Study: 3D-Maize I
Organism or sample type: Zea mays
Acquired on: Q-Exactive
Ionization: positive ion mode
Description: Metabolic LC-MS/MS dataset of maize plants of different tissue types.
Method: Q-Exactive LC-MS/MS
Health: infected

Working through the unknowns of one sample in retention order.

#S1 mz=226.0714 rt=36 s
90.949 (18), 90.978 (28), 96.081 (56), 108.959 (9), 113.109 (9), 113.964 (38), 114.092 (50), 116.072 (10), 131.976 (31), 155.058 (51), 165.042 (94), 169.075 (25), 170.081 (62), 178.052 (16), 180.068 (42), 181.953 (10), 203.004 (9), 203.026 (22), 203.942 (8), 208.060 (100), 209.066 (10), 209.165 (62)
Likely formula C10H11NO5 ([M+H]+, ion C10H12NO5+). Confidence 0.74.
Annotated peaks: 208.060: C10H10NO4+ loss of H2O; 170.081: C8H12NO3+ loss of C2O2; 165.042: C8H7NO3+•; 155.058: C7H9NO3+•; 96.081: C6H10N+

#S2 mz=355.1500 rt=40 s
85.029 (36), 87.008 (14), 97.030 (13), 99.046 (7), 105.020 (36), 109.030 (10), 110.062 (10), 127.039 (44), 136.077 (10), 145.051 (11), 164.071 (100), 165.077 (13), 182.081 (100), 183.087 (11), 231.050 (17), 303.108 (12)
Best ion formula, uncertain: C16H23N2O7+. Confidence 0.62.
Annotated peaks: 231.050: C9H11O7+; 182.081: C9H12NO3+; 164.071: C9H10NO2+; 127.039: C6H7O3+; 87.008: C3H3O3+; 85.029: C4H5O2+

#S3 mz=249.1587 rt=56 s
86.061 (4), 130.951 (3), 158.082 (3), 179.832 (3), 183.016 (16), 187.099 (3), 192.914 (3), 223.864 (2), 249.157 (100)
Best ion formula, uncertain: C12H22N2NaO2+. A better scan would help confirm this.

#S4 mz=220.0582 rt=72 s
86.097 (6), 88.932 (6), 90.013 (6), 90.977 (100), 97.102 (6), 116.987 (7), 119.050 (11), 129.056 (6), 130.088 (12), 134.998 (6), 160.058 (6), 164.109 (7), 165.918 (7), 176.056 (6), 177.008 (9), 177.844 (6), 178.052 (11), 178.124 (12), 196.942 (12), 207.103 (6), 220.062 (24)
Composition C9H11NNaO4+; not identified further. Another ion of the same compound would help confirm this. Some main peaks are unassigned, so the spectrum may be mixed.

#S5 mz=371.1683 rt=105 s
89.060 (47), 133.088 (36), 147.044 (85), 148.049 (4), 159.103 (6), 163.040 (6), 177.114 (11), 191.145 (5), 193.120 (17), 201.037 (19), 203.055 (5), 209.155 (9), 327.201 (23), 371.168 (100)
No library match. No formula scored well. Fragments with one fitting formula: 159.103 C8H15O3+, 89.060 C4H9O2+. Possible markers: 89.060 (polyethylene glycol unit).

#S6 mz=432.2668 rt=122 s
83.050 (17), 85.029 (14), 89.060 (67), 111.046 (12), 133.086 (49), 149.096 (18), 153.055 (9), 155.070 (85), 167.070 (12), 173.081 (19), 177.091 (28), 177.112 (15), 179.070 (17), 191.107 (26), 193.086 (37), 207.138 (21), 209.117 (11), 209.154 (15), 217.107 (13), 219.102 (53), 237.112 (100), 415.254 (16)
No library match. No formula scored well. Fragments with one fitting formula: 153.055 C8H9O3+, 89.060 C4H9O2+, 85.029 C4H5O2+, 83.050 C5H7O+. Possible markers: 89.060 (polyethylene glycol unit).

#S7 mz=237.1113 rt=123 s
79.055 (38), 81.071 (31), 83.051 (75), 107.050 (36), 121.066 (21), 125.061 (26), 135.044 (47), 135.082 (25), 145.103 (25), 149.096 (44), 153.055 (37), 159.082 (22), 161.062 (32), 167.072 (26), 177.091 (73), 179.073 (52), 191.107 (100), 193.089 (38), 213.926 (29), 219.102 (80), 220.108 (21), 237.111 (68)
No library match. No formula scored well. Neutral losses: H2O to 219.102, CH2O2 to 191.107, C2H4O2 to 177.091. Fragments with one fitting formula: 107.050 C7H7O+, 79.055 C6H7+.

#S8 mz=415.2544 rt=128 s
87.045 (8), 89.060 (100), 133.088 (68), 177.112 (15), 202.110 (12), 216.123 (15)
Best ion formula, uncertain: C18H39O10+. Another ion of the same compound would help confirm this. Confidence 0.89.
Annotated peaks: 177.112: C8H17O4+; 89.060: C4H9O2+

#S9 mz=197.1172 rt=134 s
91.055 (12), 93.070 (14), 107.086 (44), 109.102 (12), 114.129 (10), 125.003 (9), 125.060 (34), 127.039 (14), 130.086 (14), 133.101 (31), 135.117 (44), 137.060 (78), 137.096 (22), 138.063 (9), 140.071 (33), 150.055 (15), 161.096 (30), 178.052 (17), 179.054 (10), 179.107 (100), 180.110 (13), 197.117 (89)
Likely Loliolide, CC1(C)CC(O)CC2(C)OC(=O)C=C12 (C11H16O3, [M+H]+). Likely class: Benzofurans. Confidence 0.80.
Ranked candidates for C11H16O3 [M+H]+: Loliolide, CC1(C)CC(O)CC2(C)OC(=O)C=C12 80%; other 20%
Annotated peaks: 197.117: C11H17O3+ (precursor); 179.107: C11H15O2+ loss of H2O; 161.096: C11H13O+ loss of 2 H2O; 137.096: C9H13O+ loss of C2H4O2; 137.060: C8H9O2+ loss of C3H8O; 135.117: C10H15+ loss of CH2O3; 133.101: C10H13+ loss of CH2O2 + H2O; 127.039: C6H7O3+ loss of C5H10; 125.060: C7H9O2+ loss of C4H8O; 109.102: C8H13+ loss of C3H4O3; 107.086: C8H11+ loss of C3H6O3; 93.070: C7H9+; 91.055: C7H7+

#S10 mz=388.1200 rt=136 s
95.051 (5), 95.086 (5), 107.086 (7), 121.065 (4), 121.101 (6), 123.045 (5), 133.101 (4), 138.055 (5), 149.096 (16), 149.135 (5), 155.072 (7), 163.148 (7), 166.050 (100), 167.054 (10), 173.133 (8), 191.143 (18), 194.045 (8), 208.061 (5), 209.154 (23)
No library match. No formula scored well. Fragments with one fitting formula: 173.133 C13H17+, 163.148 C12H19+, 123.045 C7H7O2+, 121.101 C9H13+, 107.086 C8H11+.

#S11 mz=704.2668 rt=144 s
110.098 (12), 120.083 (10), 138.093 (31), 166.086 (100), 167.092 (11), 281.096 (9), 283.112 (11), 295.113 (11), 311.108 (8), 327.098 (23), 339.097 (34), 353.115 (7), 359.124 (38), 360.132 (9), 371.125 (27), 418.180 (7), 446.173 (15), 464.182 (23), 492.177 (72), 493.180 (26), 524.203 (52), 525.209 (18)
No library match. Formula candidates: C36H41F3NO10+ (96% of fragment height). Under C36H41F3NO10+: fragment formulas: 446.173 C28H23F3NO+, 360.132 C12H23FNO10+, 327.098 C23H13F2+, 283.112 C21H15O+, 281.096 C21H13O+, 166.086 C9H12NO2+, 138.093 C5H13FNO2+, 120.083 C5H11FNO+. Neutral losses: C6H12O6 to 524.203.

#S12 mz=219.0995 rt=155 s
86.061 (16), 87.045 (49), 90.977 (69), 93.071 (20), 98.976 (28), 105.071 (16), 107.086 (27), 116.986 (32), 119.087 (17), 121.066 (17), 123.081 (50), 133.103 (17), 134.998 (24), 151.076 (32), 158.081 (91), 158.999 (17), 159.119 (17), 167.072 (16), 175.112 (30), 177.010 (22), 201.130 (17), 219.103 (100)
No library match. No formula scored well. Fragments with one fitting formula: 107.086 C8H11+, 105.071 C8H9+, 87.045 C4H7O2+.

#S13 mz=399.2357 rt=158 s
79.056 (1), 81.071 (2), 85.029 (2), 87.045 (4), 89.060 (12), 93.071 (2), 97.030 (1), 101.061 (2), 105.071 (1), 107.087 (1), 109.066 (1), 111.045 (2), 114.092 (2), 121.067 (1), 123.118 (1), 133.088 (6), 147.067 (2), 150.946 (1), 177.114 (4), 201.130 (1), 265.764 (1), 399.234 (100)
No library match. No formula scored well. Fragments with one fitting formula: 114.092 C6H12NO+, 111.045 C6H7O2+, 109.066 C7H9O+, 107.087 C8H11+, 105.071 C8H9+, 101.061 C5H9O2+, 93.071 C7H9+, 89.060 C4H9O2+, 85.029 C4H5O2+. Possible markers: 89.060 (polyethylene glycol unit).

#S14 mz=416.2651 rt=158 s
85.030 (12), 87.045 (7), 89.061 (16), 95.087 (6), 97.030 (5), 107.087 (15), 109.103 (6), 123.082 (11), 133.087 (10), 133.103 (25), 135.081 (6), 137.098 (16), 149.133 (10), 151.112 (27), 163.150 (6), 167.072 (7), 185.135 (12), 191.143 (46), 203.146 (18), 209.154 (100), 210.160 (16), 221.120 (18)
Best ion formula, uncertain: C21H38NO7+. Confidence 0.61.
Annotated peaks: 221.120: C16H15N+•; 209.154: C13H21O2+; 191.143: C13H19O+; 151.112: C10H15O+; 149.133: C11H17+; 135.081: C9H11O+; 133.087: C6H13O3+; 123.082: C8H11O+; 95.087: C7H11+; 87.045: C4H7O2+

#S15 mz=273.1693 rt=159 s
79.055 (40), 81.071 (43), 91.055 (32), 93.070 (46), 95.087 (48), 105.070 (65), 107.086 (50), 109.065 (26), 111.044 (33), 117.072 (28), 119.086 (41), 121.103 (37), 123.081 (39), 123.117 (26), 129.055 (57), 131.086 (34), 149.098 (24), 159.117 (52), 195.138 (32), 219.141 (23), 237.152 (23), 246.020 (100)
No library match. No formula scored well. Fragments with one fitting formula: 131.086 C10H11+, 123.117 C9H15+, 123.081 C8H11O+, 119.086 C9H11+, 109.065 C7H9O+, 107.086 C8H11+, 105.070 C8H9+, 93.070 C7H9+, 91.055 C7H7+, 79.055 C6H7+. Possible markers: 91.055 (benzyl or tropylium).

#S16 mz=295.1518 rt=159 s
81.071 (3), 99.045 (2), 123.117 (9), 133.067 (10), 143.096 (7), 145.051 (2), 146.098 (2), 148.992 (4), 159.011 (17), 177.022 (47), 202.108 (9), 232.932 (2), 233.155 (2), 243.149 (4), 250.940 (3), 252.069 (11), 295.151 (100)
Best ion formula, uncertain: C14H24NaO5+. Another ion of the same compound would help confirm this.

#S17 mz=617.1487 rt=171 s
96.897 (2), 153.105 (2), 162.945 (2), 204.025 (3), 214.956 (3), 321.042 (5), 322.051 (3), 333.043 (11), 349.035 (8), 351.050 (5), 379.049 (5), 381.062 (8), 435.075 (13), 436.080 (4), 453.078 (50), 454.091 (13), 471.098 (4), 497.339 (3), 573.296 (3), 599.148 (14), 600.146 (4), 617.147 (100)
[M+Na]+ of C27H30O15; probably 2''-O-rhamnosylisoorietin, CC1OC(OC2C(c3c(O)cc4oc(-c5ccc(O)c(O)c5)cc(=O)c4c3O)OC(CO)C(O)C2O)C(O)C(O)C1O or a near isomer. Confidence 0.82.
Ranked candidates for C27H30O15 [M+Na]+: 2''-O-rhamnosylisoorietin, CC1OC(OC2C(c3c(O)cc4oc(-c5ccc(O)c(O)c5)cc(=O)c4c3O)OC(CO)C(O)C2O)C(O)C(O)C1O 32%; Orientin 2''-O-rhamnoside, CC1OC(OC2C(c3c(O)cc(O)c4c(=O)cc(-c5ccc(O)c(O)c5)oc34)OC(CO)C(O)C2O)C(O)C(O)C1O 4%; other 64%
Annotated peaks: 617.147: C27H30NaO15+ (precursor); 454.091: C21H19NaO10+•; 453.078: C21H18NaO10+; 435.075: C14H20NaO14+; 381.062: C20H13O8+; 379.049: C11H16NaO13+; 349.035: C17H10NaO7+; 333.043: C10H14NaO11+

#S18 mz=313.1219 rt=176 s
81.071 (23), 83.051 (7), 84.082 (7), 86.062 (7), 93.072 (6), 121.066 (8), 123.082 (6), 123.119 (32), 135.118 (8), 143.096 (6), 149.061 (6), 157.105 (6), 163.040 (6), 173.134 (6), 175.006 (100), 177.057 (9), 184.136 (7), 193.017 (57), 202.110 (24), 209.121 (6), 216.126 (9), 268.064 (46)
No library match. No formula scored well. Neutral losses: C2H7N to 268.064. Fragments with one fitting formula: 173.134 C13H17+, 135.118 C10H15+, 123.082 C8H11O+, 121.066 C8H9O+.

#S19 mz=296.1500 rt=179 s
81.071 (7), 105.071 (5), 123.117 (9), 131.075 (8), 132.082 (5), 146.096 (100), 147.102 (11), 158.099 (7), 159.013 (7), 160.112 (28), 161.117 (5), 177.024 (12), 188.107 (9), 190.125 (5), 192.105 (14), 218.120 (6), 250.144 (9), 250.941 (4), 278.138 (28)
Best ion formula, uncertain: C15H22NO5+. Confidence 0.54.
Ranked candidates for C15H21NO5 [M+H]+: COCC(=O)N(c1c(C)cccc1CO)C(C)C(=O)OC 26%; other 74%
Annotated peaks: 278.138: C15H20NO4+ loss of H2O; 250.144: C14H20NO3+ loss of CH2O2; 188.107: C12H14NO+; 160.112: C11H14N+; 146.096: C10H12N+; 132.082: C9H10N+; 123.117: C9H15+

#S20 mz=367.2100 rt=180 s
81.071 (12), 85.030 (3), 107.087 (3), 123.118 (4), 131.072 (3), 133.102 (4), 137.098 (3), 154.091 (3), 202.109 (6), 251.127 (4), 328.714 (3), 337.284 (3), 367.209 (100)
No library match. No formula scored well. Fragments with one fitting formula: 133.102 C10H13+, 131.072 C6H11O3+, 123.118 C9H15+.

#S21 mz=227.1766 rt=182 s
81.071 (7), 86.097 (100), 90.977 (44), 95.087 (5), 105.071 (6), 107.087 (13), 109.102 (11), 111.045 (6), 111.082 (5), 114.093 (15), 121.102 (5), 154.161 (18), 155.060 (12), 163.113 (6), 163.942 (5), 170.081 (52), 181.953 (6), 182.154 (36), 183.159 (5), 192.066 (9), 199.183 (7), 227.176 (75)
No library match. No formula scored well. Fragments with one fitting formula: 111.045 C6H7O2+, 109.102 C8H13+, 105.071 C8H9+, 86.097 C5H12N+. Possible markers: 86.097 (leucine or isoleucine immonium).

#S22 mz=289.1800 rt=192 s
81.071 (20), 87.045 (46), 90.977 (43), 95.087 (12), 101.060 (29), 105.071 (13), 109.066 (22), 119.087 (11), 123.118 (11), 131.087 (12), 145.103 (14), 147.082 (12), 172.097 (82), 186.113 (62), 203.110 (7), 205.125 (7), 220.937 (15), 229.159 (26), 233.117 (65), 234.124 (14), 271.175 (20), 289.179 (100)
Best ion formula, uncertain: C18H25O3+.
